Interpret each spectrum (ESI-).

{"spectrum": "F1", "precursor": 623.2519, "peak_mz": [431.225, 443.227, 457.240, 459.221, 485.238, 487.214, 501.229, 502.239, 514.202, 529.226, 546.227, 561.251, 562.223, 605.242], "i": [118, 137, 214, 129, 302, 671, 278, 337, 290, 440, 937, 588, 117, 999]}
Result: Mass differences fit H2O to 605.242. Candidate ion formulas, none certain: C35H35N4O7-, score 0.13. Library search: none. Energy setting: 27.5.

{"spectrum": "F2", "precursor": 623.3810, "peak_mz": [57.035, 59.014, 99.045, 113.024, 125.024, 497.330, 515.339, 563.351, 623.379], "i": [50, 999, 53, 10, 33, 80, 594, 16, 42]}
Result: Tentative composition C34H55O10-. (p = 0.80). Energy setting: 27.5.
Annotated peaks: 57.035: C3H5O-; 59.014: C2H3O2-; 99.045: C5H7O2-; 515.339: C31H47O6-; 623.379: C34H55O10- (precursor)

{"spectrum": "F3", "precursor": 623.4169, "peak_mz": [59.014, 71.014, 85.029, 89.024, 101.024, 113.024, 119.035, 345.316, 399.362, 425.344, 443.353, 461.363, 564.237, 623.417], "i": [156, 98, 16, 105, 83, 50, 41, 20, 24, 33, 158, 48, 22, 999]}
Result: Likely formula C35H60O9 ([M-H]-, ion C35H59O9-). (p = 0.90). Energy setting: 27.5.
Annotated peaks: 59.014: C2H3O2-; 71.014: C3H3O2-; 85.029: C4H5O2-; 89.024: C3H5O3-; 101.024: C4H5O3-; 113.024: C5H5O3-; 119.035: C4H7O4-; 345.316: C24H41O-; 425.344: C29H45O2-; 443.353: C29H47O3-; 461.363: C29H49O4-; 623.417: C35H59O9- (precursor)

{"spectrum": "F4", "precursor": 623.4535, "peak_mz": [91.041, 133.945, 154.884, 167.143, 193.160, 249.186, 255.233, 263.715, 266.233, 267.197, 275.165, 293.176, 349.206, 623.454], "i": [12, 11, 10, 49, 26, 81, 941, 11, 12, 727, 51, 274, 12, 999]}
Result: Candidate ion formulas, none certain: C36H63O8-, score 0.87; C37H59N4O4-, score 0.12. Assuming C36H63O8-: main product ions: 293.176 C17H25O4-, 275.165 C17H23O3-, 267.197 C16H27O3-, 255.233 C16H31O2-, 249.186 C16H25O2-. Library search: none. Energy setting: 27.5.

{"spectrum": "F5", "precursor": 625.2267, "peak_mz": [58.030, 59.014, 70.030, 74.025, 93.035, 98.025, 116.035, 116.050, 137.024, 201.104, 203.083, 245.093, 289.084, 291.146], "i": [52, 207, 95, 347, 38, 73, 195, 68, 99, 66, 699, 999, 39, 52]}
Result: Fragments with one fitting formula: 116.035 C4H6NO3-, 98.025 C4H4NO2-, 74.025 C2H4NO2-, 70.030 C3H4NO-, 59.014 C2H3O2-, 58.030 C2H4NO-. No confident formula. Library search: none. Energy setting: 27.5.

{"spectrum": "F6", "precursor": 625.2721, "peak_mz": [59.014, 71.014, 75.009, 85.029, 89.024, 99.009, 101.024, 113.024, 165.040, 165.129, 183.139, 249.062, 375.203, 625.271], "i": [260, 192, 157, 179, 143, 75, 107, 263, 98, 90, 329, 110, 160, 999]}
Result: Tentative composition C27H45O16-. (p = 0.60). Energy setting: 27.5.
Annotated peaks: 59.014: C2H3O2-; 71.014: C3H3O2-; 75.009: C2H3O3-; 85.029: C4H5O2-; 89.024: C3H5O3-; 99.009: C4H3O3-; 101.024: C4H5O3-; 113.024: C5H5O3-; 165.040: C5H9O6-; 165.129: C11H17O-; 183.139: C11H19O2-; 249.062: C9H13O8-; 375.203: C18H31O8-; 625.271: C27H45O16- (precursor)

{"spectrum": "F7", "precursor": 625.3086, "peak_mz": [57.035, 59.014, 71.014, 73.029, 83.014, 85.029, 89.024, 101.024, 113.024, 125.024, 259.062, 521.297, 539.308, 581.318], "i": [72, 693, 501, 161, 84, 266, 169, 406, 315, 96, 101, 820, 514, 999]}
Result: Tentative composition C28H49O15-. (p = 0.81). Energy setting: 27.5.
Annotated peaks: 57.035: C3H5O-; 59.014: C2H3O2-; 71.014: C3H3O2-; 73.029: C3H5O2-; 83.014: C4H3O2-; 85.029: C4H5O2-; 89.024: C3H5O3-; 101.024: C4H5O3-; 113.024: C5H5O3-; 125.024: C6H5O3-; 259.062: C14H11O5-; 521.297: C25H45O11-; 539.308: C25H47O12- (loss of C3H2O3); 581.318: C27H49O13- (loss of CO2)

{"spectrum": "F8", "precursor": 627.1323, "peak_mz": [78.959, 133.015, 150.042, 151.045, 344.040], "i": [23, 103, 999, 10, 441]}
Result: Likely formula C20H25N10O12P ([M-H]-, ion C20H24N10O12P-). (p = 0.82). Energy setting: 27.5.
Ranked candidates for C20H25N10O12P [M-H]-: Nc1nc2c(ncn2C2OC(COP(=O)(O)OC3C(CO)OC(n4cnc5c(=O)[nH]c(N)nc54)C3O)C(O)C2O)c(=O)[nH]1 (44%); Nc1nc2c(ncn2C2OC(COP(=O)(O)OC3C(O)C(CO)OC3n3cnc4c(=O)[nH]c(N)nc43)C(O)C2O)c(=O)[nH]1 (16%); Nc1nc2c(ncn2C2OC(COP(=O)(O)OCC3OC(n4cnc5c(=O)[nH]c(N)nc54)C(O)C3O)C(O)C2O)c(=O)[nH]1 (9%); none of these (31%)
Annotated peaks: 150.042: C5H4N5O-

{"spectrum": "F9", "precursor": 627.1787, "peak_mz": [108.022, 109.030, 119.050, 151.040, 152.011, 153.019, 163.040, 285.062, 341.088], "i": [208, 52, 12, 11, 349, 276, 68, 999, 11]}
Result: Candidate ion formulas, none certain: C24H35O19-, score 0.72. Assuming C24H35O19-: fragment formulas: 285.062 C12H13O8-, 163.040 C9H7O3-, 153.019 C7H5O4-, 109.030 C6H5O2-. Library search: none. Energy setting: 27.5.

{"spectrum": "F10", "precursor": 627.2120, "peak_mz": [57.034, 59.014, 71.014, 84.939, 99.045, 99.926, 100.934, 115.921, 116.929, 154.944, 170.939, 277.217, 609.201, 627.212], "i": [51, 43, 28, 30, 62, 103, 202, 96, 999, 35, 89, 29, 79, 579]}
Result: Fragments with one fitting formula: 99.045 C5H7O2-, 57.034 C3H5O-. No confident formula. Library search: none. Energy setting: 27.5.

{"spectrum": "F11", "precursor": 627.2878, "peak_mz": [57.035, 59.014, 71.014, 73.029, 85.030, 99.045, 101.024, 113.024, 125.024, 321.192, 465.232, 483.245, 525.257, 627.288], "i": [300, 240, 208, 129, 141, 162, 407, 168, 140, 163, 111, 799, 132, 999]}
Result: Tentative composition C27H47O16-. (p = 0.82). Energy setting: 27.5.
Annotated peaks: 57.035: C3H5O-; 59.014: C2H3O2-; 71.014: C3H3O2-; 73.029: C3H5O2-; 85.030: C4H5O2-; 99.045: C5H7O2-; 101.024: C4H5O3-; 113.024: C5H5O3-; 125.024: C6H5O3-; 321.192: C15H29O7-; 483.245: C21H39O12-; 525.257: C23H41O13-; 627.288: C27H47O16- (precursor)

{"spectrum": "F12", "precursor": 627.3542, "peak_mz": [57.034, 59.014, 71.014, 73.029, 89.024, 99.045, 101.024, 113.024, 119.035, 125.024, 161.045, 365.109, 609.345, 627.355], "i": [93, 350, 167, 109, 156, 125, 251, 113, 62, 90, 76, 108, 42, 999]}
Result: Likely formula C36H52O9 ([M-H]-, ion C36H51O9-). (p = 0.78). Energy setting: 27.5.
Annotated peaks: 57.034: C3H5O-; 59.014: C2H3O2-; 71.014: C3H3O2-; 73.029: C3H5O2-; 89.024: C3H5O3-; 99.045: C5H7O2-; 101.024: C4H5O3-; 113.024: C5H5O3-; 119.035: C4H7O4-; 125.024: C6H5O3-; 161.045: C6H9O5-; 609.345: C36H49O8- (loss of H2O); 627.355: C36H51O9- (precursor)

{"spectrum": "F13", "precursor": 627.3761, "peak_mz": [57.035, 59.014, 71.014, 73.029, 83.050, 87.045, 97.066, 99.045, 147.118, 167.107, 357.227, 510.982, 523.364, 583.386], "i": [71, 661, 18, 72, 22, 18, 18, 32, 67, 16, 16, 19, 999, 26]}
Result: Candidate ion formulas, none certain: C33H55O11-, score 0.58; C34H51N4O7-, score 0.10. Assuming C33H55O11-: peaks explained: 523.364 C30H51O7-, 147.118 C11H15-, 73.029 C3H5O2-, 59.014 C2H3O2-, 57.035 C3H5O-. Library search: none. Energy setting: 27.5.

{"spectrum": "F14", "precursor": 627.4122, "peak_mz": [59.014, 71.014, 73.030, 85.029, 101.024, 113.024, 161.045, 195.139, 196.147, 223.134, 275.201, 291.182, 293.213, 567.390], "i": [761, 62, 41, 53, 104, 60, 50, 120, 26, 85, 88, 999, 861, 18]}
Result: Tentative composition C34H59O10-. (p = 0.64). Energy setting: 27.5.
Annotated peaks: 59.014: C2H3O2-; 71.014: C3H3O2-; 73.030: C3H5O2-; 85.029: C4H5O2-; 101.024: C4H5O3-; 113.024: C5H5O3-; 161.045: C6H9O5-; 195.139: C12H19O2-; 223.134: C13H19O3-; 275.201: C18H27O2-; 291.182: C14H27O6-; 293.213: C18H29O3-

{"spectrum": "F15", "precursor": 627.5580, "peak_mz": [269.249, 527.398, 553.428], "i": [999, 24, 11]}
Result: Tentative composition C38H75O6-. (p = 0.89). Energy setting: 27.5.
Annotated peaks: 269.249: C17H33O2-

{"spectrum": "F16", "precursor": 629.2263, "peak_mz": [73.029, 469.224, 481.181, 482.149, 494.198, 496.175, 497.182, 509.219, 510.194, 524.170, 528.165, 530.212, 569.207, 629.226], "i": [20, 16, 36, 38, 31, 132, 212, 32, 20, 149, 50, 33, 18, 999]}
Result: Fragments with one fitting formula: 73.029 C3H5O2-. No confident formula. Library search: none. Energy setting: 27.5.

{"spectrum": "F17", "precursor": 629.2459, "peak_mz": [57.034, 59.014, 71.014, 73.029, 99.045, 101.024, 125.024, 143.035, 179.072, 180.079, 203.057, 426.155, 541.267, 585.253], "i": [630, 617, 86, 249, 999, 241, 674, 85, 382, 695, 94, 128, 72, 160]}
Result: Tentative composition C29H41O15-. (p = 0.88). Energy setting: 27.5.
Annotated peaks: 57.034: C3H5O-; 59.014: C2H3O2-; 71.014: C3H3O2-; 73.029: C3H5O2-; 99.045: C5H7O2-; 101.024: C4H5O3-; 125.024: C6H5O3-; 143.035: C6H7O4-; 179.072: C10H11O3-; 180.079: C10H12O3-•; 203.057: C8H11O6-; 426.155: C20H26O10-•; 541.267: C27H41O11- (loss of C2O4)

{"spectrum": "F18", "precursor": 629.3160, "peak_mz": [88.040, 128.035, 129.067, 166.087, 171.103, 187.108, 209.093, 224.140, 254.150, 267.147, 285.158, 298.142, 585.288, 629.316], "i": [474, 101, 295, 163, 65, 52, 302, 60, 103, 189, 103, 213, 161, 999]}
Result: Fragments with one fitting formula: 171.103 C9H15O3-, 129.067 C5H9N2O2-, 128.035 C5H6NO3-, 88.040 C3H6NO2-. No confident formula. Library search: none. Energy setting: 27.5.

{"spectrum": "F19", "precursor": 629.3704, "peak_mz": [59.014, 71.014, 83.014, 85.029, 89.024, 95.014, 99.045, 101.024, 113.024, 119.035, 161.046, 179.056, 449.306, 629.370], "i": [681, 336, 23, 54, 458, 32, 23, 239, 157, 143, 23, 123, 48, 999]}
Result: Likely formula C36H54O9 ([M-H]-, ion C36H53O9-). (p = 0.83). Energy setting: 27.5.
Annotated peaks: 59.014: C2H3O2-; 71.014: C3H3O2-; 85.029: C4H5O2-; 89.024: C3H5O3-; 95.014: C5H3O2-; 101.024: C4H5O3-; 113.024: C5H5O3-; 119.035: C4H7O4-; 179.056: C6H11O6-; 449.306: C30H41O3-; 629.370: C36H53O9- (precursor)

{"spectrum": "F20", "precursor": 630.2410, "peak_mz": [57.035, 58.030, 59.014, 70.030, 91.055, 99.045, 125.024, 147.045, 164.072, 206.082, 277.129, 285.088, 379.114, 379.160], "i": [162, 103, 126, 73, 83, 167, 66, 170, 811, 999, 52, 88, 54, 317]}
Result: Fragments with one fitting formula: 125.024 C6H5O3-, 99.045 C5H7O2-, 91.055 C7H7-, 70.030 C3H4NO-, 59.014 C2H3O2-, 58.030 C2H4NO-, 57.035 C3H5O-. No confident formula. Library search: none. Energy setting: 27.5.

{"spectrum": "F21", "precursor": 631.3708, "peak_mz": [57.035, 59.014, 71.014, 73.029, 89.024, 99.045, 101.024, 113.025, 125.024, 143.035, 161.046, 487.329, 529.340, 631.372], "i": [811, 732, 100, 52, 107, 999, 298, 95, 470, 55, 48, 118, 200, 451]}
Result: Tentative composition C32H55O12-. (p = 0.60). Energy setting: 27.5.
Annotated peaks: 57.035: C3H5O-; 59.014: C2H3O2-; 71.014: C3H3O2-; 73.029: C3H5O2-; 89.024: C3H5O3-; 99.045: C5H7O2-; 101.024: C4H5O3-; 113.025: C5H5O3-; 125.024: C6H5O3-; 143.035: C6H7O4-; 161.046: C6H9O5-; 487.329: C26H47O8-; 529.340: C28H49O9-; 631.372: C32H55O12- (precursor)

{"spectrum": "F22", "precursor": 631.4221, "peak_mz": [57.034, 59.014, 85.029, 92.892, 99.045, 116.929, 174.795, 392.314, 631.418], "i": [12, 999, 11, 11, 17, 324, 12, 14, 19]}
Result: Tentative composition C37H59O8-. (p = 0.73). Energy setting: 27.5.
Annotated peaks: 59.014: C2H3O2-; 631.418: C37H59O8- (precursor)

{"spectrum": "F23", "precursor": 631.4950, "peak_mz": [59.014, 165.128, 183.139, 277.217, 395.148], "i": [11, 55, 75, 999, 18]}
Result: Tentative composition C39H67O6-. Energy setting: 27.5.
Annotated peaks: 165.128: C11H17O-; 183.139: C11H19O2-; 277.217: C18H29O2-

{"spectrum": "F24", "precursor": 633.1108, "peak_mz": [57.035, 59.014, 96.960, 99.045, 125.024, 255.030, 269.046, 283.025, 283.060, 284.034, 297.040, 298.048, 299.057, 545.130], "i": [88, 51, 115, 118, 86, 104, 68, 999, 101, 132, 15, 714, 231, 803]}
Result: Fragments with one fitting formula: 99.045 C5H7O2-, 59.014 C2H3O2-, 57.035 C3H5O-. No confident formula. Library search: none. Energy setting: 27.5.

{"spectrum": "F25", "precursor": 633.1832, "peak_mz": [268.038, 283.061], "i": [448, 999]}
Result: Likely formula C30H34O15 ([M-H]-, ion C30H33O15-). (p = 0.91). Energy setting: 27.5.
Ranked candidates for C30H34O15 [M-H]-: Linarin 4'''-acetate, COc1ccc(-c2cc(=O)c3c(O)cc(OC4OC(COC5OC(C)C(OC(C)=O)C(O)C5O)C(O)C(O)C4O)cc3o2)cc1 (20%); none of these (80%)
Annotated peaks: 268.038: C15H8O5-•; 283.061: C16H11O5-

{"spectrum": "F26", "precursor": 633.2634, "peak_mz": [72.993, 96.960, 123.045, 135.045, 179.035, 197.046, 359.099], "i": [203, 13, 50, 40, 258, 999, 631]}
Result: Fragments with one fitting formula: 72.993 C2HO3-. Candidate ion formulas, none certain: C26H41N4O14-, score 0.14. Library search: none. Energy setting: 27.5.

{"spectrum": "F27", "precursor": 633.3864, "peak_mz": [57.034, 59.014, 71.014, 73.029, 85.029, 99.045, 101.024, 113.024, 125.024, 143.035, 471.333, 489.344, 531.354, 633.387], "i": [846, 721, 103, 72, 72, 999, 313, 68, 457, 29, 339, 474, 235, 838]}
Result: Tentative composition C32H57O12-. (p = 0.51). Energy setting: 27.5.
Annotated peaks: 57.034: C3H5O-; 59.014: C2H3O2-; 71.014: C3H3O2-; 73.029: C3H5O2-; 85.029: C4H5O2-; 99.045: C5H7O2-; 101.024: C4H5O3-; 113.024: C5H5O3-; 125.024: C6H5O3-; 471.333: C26H47O7-; 489.344: C26H49O8-; 531.354: C28H51O9-; 633.387: C32H57O12- (precursor)

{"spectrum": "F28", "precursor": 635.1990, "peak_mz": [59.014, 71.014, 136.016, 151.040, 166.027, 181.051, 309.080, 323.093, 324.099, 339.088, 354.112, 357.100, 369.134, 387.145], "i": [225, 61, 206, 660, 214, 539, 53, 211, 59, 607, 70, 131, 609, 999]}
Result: Tentative composition C30H35O15-. (p = 0.81). Energy setting: 27.5.
Annotated peaks: 59.014: C2H3O2-; 71.014: C3H3O2-; 136.016: C7H4O3-•; 151.040: C8H7O3-; 166.027: C8H6O4-•; 181.051: C9H9O4-; 323.093: C19H15O5-; 339.088: C19H15O6-; 369.134: C21H21O6-; 387.145: C21H23O7-

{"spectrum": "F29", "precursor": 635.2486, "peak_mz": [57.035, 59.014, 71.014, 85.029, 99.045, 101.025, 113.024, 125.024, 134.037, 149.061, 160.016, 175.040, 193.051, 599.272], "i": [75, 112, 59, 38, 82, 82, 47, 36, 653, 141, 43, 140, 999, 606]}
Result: Tentative composition C35H39O11-. (p = 0.51). Energy setting: 27.5.
Annotated peaks: 57.035: C3H5O-; 59.014: C2H3O2-; 71.014: C3H3O2-; 99.045: C5H7O2-; 101.025: C4H5O3-; 113.024: C5H5O3-; 134.037: C8H6O2-•; 149.061: C9H9O2-; 175.040: C10H7O3-; 193.051: C10H9O4-

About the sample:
Organism listed for the study: Astragalus membranaceus
Acquired on: Q Exactive
Title: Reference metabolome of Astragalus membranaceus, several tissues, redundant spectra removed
